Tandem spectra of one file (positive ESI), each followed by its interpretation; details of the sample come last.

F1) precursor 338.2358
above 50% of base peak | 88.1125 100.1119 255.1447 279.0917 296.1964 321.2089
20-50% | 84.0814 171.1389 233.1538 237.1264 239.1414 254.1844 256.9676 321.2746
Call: Precursor loses NH3 to 321.2089. Small ions: 171.1389 C10H19O2+, 100.1119 C6H14N+, 88.1125 C5H14N+, 84.0814 C5H10N+. Often a marker: 84.0814 (lysine or pipecolate immonium); isomers are possible. No confident formula. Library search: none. Observed at 1165 s.

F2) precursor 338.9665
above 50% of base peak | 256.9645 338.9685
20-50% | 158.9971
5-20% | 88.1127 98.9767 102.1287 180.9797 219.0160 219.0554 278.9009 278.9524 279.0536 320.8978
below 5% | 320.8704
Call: Likely inorganic or metal-containing ion. This scan alone may not settle the call. (p = 0.77). Observed at 1067 s.

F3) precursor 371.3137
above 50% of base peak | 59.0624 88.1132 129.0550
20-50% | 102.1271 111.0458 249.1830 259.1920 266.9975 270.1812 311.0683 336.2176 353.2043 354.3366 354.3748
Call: Small ions: 102.1271 C6H16N+, 88.1132 C5H14N+. No confident formula. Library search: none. Observed at 1059 s.

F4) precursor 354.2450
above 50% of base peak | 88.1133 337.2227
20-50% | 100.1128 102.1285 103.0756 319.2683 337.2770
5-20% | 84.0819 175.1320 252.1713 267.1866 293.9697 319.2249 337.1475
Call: Small ions: 102.1285 C6H16N+, 100.1128 C6H14N+, 84.0819 C5H10N+. Often a marker: 84.0819 (lysine or pipecolate immonium); isomers are possible. No confident formula. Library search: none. Observed at 1146 s.

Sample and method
Source: Mus musculus
Study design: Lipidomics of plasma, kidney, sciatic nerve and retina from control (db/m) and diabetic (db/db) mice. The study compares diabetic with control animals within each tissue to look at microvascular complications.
Run details: material: retina; enos background: +/+; health: diabetic; genotype: db/db
Data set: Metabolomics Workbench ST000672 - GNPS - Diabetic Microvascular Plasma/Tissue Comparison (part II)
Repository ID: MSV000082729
